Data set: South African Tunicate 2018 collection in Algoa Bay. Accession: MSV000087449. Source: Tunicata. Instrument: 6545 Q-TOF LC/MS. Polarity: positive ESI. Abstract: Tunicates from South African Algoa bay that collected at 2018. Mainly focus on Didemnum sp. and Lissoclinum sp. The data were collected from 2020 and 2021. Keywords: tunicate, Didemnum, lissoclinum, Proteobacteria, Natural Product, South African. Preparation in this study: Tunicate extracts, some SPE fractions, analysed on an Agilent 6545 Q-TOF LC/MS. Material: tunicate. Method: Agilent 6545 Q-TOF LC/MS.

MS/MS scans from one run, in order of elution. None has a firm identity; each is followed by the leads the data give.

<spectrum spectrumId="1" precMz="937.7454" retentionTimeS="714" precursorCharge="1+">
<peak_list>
<ion mz="67.0545" intensity="29" ion="C5H7+"/>
<ion mz="95.0862" intensity="100" ion="C7H11+"/>
<ion mz="97.0627" intensity="43"/>
<ion mz="106.0749" intensity="58"/>
<ion mz="121.0998" intensity="73"/>
<ion mz="125.1321" intensity="80" ion="C9H17+"/>
<ion mz="158.9637" intensity="85"/>
<ion mz="193.1203" intensity="72"/>
<ion mz="237.1638" intensity="21" ion="C18H21+"/>
<ion mz="267.2745" intensity="38"/>
<ion mz="303.2278" intensity="5" ion="C15H31N2O4+"/>
<ion mz="312.2928" intensity="67"/>
<ion mz="321.2371" intensity="46" ion="C15H33N2O5+"/>
<ion mz="322.2408" intensity="90" ion="C22H30N2+•"/>
<ion mz="333.2036" intensity="11" ion="C15H29N2O6+"/>
<ion mz="337.2705" intensity="54" ion="C16H37N2O5+"/>
<ion mz="496.3209" intensity="45" ion="C34H42NO2+"/>
<ion mz="639.4918" intensity="61" ion="C36H67N2O7+"/>
<ion mz="641.5045" intensity="48"/>
<ion mz="658.5049" intensity="8"/>
<ion mz="659.5341" intensity="31" ion="C40H71N2O5+"/>
<ion mz="659.5908" intensity="3"/>
<ion mz="667.5945" intensity="6" ion="C40H79N2O5+"/>
<ion mz="747.5213" intensity="53"/>
<ion mz="803.4814" intensity="9"/>
<ion mz="849.8574" intensity="26"/>
</peak_list>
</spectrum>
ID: Best ion formula, uncertain: C54H101N2O10+.
Candidates for C54H97NO10 [M+NH4]+, with the chance of each: CCCCCC=CCCC=CC(O)C(COC1OC(CO)C(O)C(O)C1O)NC(=O)CCCCCCCC=CCCCCCCCCCOC(=O)CCCCCCCC=CCCCCC 4%; CCCCCCC=CCCCCCCCC(=O)OCCCCCC=CC=CCCCCCCCCC(=O)NC(COC1OC(CO)C(O)C(O)C1O)C(O)C=CCCCCCCCCC 3%; CCCCC=CCCCCCCCC(=O)OCCCCCC=CCCCCCCCC(=O)NC(COC1OC(CO)C(O)C(O)C1O)C(O)C=CCCC=CCCCCCCCCCC 3%; something else 90%

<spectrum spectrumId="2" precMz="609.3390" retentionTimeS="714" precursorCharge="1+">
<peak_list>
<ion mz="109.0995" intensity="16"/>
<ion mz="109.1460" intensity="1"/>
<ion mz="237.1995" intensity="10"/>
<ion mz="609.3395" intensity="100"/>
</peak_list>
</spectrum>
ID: Best ion formula, uncertain: C34H50NaO8+. This scan alone may not settle the call.

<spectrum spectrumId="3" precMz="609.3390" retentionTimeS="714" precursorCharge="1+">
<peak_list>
<ion mz="71.0846" intensity="38" ion="C5H11+"/>
<ion mz="81.0694" intensity="33" ion="C6H9+"/>
<ion mz="111.1144" intensity="2"/>
<ion mz="218.1485" intensity="23"/>
<ion mz="307.2486" intensity="37" ion="C16H35O5+"/>
<ion mz="323.1318" intensity="3"/>
<ion mz="539.3367" intensity="9"/>
<ion mz="609.3384" intensity="100" ion="C34H50NaO8+ (precursor)"/>
</peak_list>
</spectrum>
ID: [M+Na]+ of C34H50O8; best candidate, uncertain: Cc1cc(CCC(=O)OCCOCCOCCOC(=O)CCc2cc(C)c(O)c(C(C)(C)C)c2)cc(C(C)(C)C)c1O. Class: Benzene and substituted derivatives. This ion alone may not settle the call.

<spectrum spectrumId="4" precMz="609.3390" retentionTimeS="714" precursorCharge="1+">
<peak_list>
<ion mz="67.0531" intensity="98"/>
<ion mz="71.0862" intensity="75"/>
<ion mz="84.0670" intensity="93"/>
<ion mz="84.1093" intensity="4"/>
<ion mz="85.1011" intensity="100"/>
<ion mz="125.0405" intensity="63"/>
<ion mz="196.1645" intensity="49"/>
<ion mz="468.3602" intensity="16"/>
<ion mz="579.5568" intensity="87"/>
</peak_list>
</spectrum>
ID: Best ion formula, uncertain: C34H50NaO8+. This scan alone may not settle the call.

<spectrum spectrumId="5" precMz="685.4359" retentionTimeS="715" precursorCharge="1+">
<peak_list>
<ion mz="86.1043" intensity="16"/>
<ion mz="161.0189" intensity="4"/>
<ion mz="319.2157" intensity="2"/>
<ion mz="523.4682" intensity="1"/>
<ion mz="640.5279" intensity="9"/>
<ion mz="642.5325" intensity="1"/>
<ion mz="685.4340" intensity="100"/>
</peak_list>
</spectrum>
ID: The ion is C42H63NaO4P+. This ion alone may not settle the call.

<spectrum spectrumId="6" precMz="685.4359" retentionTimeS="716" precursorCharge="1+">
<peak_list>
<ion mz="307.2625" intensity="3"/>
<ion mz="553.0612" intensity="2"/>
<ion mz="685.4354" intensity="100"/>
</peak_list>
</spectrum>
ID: The ion is C42H63NaO4P+. This ion alone may not settle the call.

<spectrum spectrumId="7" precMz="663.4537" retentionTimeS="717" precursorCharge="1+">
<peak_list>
<ion mz="439.2057" intensity="7"/>
<ion mz="495.2660" intensity="26" ion="C30H40O4P+ (loss of C12H24)"/>
<ion mz="496.2669" intensity="10"/>
<ion mz="551.3290" intensity="51" ion="C34H48O4P+ (loss of C8H16)"/>
<ion mz="552.3309" intensity="26"/>
<ion mz="553.3331" intensity="4"/>
<ion mz="607.3908" intensity="100" ion="C38H56O4P+ (loss of C4H8)"/>
<ion mz="608.3938" intensity="47"/>
<ion mz="609.3973" intensity="10"/>
<ion mz="610.4007" intensity="3"/>
<ion mz="663.4523" intensity="84" ion="C42H64O4P+ (precursor)"/>
</peak_list>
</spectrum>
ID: C42H64O4P+; most likely C42H63O4P as [M+H]+. No structure assigned. This scan alone may not settle the call.

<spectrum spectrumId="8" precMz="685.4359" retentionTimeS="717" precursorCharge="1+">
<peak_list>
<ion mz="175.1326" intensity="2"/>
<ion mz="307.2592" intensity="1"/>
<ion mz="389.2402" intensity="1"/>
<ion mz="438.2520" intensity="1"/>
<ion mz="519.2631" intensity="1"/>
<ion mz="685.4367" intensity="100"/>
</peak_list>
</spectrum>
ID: Best ion formula, uncertain: C42H63NaO4P+. This ion alone may not settle the call.
